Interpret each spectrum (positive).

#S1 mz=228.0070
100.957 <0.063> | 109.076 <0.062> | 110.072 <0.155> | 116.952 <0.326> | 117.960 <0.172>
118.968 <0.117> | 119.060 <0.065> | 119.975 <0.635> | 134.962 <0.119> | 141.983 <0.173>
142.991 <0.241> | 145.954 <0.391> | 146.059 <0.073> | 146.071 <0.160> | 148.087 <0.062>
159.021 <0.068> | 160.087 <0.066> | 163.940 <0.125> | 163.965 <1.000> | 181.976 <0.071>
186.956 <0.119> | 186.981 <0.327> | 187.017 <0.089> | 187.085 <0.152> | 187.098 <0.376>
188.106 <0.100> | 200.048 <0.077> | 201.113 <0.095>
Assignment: Likely metal adduct ion. Confidence 0.57. RT 1362 s.

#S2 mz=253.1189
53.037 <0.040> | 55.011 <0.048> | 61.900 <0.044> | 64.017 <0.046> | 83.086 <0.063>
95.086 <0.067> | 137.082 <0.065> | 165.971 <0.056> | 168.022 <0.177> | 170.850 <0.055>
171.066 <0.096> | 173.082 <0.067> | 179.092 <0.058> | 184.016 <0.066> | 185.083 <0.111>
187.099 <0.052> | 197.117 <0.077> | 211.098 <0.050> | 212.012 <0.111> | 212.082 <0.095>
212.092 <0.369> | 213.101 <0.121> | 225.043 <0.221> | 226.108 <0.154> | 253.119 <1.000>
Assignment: Composition C13H13N6+; not identified further. This ion alone may not settle the call. RT 1363 s.

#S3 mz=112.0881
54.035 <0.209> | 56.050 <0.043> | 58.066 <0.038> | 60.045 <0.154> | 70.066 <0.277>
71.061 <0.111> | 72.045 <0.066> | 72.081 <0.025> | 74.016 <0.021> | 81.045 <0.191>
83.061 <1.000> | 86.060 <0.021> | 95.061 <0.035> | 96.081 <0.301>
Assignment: C5H10N3+; most likely C5H9N3 as [M+H]+. No structure assigned. Confidence 0.76. RT 1393 s.
Annotated peaks: 54.035: C3H4N+ loss of C2H6N2 | 56.050: C3H6N+ loss of C2H4N2 | 70.066: C4H8N+ loss of CH2N2 | 71.061: C3H7N2+ loss of C2H3N | 81.045: C4H5N2+ loss of CH5N | 83.061: C4H7N2+ loss of CH3N
Chance of each structure for C5H9N3 [M+H]+: Betazole, NCCc1ccn[nH]1, p=0.10 | N-methyl-1,2-dihydropyrimidin-6-amine, CNC1=CC=NCN1, p=0.03 | other, p=0.87

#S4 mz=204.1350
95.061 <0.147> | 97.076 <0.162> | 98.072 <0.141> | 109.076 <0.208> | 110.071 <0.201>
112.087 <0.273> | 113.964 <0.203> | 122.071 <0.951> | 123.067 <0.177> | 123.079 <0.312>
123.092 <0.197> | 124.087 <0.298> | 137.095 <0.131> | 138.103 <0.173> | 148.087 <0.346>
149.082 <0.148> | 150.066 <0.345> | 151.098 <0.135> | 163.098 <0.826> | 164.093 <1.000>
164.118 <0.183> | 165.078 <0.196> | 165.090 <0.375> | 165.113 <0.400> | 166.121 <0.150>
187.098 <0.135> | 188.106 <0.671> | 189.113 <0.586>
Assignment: Small ions: 138.103 C7H12N3+, 112.087 C5H10N3+, 98.072 C4H8N3+, 97.076 C5H9N2+. Formula: undetermined. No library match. RT 1395 s.

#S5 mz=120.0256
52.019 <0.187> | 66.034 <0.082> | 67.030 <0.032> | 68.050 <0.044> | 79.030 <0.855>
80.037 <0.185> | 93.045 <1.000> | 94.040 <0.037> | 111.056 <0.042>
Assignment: Formula: undetermined. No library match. RT 1400 s.

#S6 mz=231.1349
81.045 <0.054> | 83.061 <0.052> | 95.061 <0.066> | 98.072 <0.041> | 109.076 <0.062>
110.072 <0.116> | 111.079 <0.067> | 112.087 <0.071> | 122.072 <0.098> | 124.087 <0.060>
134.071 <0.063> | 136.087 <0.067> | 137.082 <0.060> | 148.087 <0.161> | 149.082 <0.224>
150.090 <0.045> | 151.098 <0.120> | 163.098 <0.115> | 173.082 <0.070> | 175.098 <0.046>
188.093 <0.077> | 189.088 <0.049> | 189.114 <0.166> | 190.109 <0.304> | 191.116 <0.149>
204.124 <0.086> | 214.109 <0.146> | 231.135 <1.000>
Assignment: Ion formula probably C11H15N6+. This ion alone may not settle the call. Confidence 0.85. RT 1401 s.
Annotated peaks: 81.045: C4H5N2+ loss of C7H10N4 | 83.061: C4H7N2+ loss of C7H8N4 | 95.061: C5H7N2+ loss of C6H8N4 | 98.072: C4H8N3+ loss of C7H7N3 | 109.076: C6H9N2+ loss of C5H6N4 | 110.072: C5H8N3+ loss of C6H7N3 | 112.087: C5H10N3+ loss of C6H5N3 | 122.072: C6H8N3+ loss of C5H7N3 | 124.087: C6H10N3+ loss of C5H5N3 | 134.071: C7H8N3+ loss of C4H7N3 | 136.087: C7H10N3+ loss of C4H5N3 | 137.082: C6H9N4+ loss of C5H6N2 | 148.087: C8H10N3+ loss of C3H5N3 | 149.082: C7H9N4+ loss of C4H6N2 | 151.098: C7H11N4+ loss of C4H4N2 | 163.098: C8H11N4+ loss of C3H4N2 | 173.082: C9H9N4+ loss of C2H6N2 | 175.098: C9H11N4+ loss of C2H4N2 | 188.093: C9H10N5+ loss of C2H5N | 189.088: C8H9N6+ loss of C3H6 | 189.114: C10H13N4+ loss of CH2N2 | 190.109: C9H12N5+ loss of C2H3N | 191.116: C9H13N5+• | 204.124: C10H14N5+ loss of HCN | 214.109: C11H12N5+ loss of NH3 | 231.135: precursor

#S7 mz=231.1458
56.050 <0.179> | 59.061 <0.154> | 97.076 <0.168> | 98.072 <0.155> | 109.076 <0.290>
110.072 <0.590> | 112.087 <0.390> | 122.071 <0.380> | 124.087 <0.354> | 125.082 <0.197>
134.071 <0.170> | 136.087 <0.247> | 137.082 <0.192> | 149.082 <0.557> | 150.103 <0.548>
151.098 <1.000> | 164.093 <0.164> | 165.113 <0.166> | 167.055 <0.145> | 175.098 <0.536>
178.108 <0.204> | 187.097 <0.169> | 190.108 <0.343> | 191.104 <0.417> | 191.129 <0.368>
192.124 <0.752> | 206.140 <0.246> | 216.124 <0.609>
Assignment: Small ions: 165.113 C7H17O4+, 125.082 C5H9N4+, 124.087 C6H10N3+, 112.087 C5H10N3+, 110.072 C5H8N3+, 109.076 C6H9N2+, 98.072 C4H8N3+, 97.076 C5H9N2+, 59.061 C2H7N2+, 56.050 C3H6N+. Possible markers: 110.072 (histidine immonium). Formula: undetermined. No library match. RT 1414 s.

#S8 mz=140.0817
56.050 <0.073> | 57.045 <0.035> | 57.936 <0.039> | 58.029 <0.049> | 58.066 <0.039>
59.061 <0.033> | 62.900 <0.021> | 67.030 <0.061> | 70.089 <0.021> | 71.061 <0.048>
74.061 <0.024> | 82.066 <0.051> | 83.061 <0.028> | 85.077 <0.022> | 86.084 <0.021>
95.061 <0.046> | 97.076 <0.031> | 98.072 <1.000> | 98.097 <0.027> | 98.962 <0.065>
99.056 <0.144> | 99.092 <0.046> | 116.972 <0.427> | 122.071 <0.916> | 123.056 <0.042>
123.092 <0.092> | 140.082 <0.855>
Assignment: C6H10N3O+; most likely C6H9N3O as [M+H]+. No structure assigned. Confidence 0.83. RT 1415 s.
Annotated peaks: 56.050: C3H6N+ loss of C3H4N2O | 58.029: C2H4NO+ loss of C4H6N2 | 67.030: C3H3N2+ loss of C3H7NO | 71.061: C3H7N2+ loss of C3H3NO | 82.066: C5H8N+ loss of CH2N2O | 95.061: C5H7N2+ loss of CH3NO | 98.072: C4H8N3+ loss of C2H2O | 99.056: C4H7N2O+ loss of C2H3N | 122.071: C6H8N3+ loss of H2O | 123.056: C6H7N2O+ loss of NH3 | 140.082: precursor

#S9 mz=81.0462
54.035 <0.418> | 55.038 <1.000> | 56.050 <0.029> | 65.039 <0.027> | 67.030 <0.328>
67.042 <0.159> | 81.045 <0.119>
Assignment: C4H5N2+; most likely C4H4N2 as [M+H]+. No structure assigned. RT 1416 s.

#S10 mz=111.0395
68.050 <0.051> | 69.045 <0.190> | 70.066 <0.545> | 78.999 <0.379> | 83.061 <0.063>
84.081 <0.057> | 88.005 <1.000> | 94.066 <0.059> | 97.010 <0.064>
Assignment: Formula: undetermined. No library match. RT 1417 s.

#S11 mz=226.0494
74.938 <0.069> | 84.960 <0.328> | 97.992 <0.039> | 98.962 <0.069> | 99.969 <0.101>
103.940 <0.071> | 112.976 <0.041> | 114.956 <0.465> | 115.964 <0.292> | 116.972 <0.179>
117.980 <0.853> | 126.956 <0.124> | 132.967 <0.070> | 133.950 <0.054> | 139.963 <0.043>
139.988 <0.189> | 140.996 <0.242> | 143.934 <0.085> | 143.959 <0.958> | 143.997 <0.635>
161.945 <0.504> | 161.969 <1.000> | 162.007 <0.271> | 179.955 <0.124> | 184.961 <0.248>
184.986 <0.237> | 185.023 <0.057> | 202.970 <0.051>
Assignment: Reads as calcium adduct ion (CaC7H12N3O3+). Confidence 0.51. RT 1420 s.

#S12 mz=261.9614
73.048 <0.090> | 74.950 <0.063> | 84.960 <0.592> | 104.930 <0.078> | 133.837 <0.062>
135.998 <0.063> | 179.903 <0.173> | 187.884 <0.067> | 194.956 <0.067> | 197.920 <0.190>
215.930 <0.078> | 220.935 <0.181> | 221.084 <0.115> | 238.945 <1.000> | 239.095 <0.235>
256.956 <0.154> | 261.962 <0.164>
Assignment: Likely inorganic or metal-containing ion. Confidence 0.65. RT 1426 s.

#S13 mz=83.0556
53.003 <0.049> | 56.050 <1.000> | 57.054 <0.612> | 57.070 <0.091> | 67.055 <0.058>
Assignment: Formula: undetermined. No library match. RT 1429 s.

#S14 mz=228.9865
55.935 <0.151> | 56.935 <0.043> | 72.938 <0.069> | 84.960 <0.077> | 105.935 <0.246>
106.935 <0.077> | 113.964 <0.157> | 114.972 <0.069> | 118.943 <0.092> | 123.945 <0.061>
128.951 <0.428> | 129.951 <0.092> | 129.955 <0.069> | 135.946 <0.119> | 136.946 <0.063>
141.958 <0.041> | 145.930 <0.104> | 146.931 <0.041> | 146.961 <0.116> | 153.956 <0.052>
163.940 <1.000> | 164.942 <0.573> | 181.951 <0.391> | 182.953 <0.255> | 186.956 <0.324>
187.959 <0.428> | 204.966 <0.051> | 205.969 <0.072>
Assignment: Likely inorganic or metal-containing ion. Confidence 0.80. RT 1437 s.

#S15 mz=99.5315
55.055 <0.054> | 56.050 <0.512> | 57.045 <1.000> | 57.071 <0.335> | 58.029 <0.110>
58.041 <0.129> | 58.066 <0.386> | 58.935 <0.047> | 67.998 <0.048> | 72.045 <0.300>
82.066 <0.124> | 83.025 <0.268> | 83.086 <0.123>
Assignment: Formula: undetermined. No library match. RT 1437 s.

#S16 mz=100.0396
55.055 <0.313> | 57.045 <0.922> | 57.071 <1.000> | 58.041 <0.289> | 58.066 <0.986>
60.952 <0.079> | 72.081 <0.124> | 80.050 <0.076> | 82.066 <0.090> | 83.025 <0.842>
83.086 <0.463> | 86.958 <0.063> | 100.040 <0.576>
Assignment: Formula: undetermined. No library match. RT 1446 s.

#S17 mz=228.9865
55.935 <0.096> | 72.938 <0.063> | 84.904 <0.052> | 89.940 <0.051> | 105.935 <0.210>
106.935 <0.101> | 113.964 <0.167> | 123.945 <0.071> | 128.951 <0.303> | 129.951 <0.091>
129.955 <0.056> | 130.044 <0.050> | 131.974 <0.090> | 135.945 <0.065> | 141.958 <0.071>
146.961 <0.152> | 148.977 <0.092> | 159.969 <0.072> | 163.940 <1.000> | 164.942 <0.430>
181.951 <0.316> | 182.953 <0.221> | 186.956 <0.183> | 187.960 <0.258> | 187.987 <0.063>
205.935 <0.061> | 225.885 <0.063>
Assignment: Likely inorganic or metal-containing ion. Confidence 0.80. RT 1474 s.

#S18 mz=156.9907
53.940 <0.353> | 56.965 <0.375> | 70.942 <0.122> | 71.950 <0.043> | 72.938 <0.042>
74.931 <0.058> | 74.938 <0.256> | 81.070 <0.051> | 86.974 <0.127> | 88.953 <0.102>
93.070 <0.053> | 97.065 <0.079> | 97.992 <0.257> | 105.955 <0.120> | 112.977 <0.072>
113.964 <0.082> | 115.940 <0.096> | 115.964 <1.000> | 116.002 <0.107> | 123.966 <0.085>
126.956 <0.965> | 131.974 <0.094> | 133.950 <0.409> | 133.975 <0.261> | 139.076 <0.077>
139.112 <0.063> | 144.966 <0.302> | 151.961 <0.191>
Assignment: Likely inorganic or metal-containing ion. Confidence 0.80. RT 1497 s.

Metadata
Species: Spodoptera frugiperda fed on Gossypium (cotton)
Mass spectrometer: Q Exactive
Preparation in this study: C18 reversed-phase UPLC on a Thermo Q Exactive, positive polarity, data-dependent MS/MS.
Material: larval faeces
Method: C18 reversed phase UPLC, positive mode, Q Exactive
Project: Massive Cotton pos gutcontent faeces
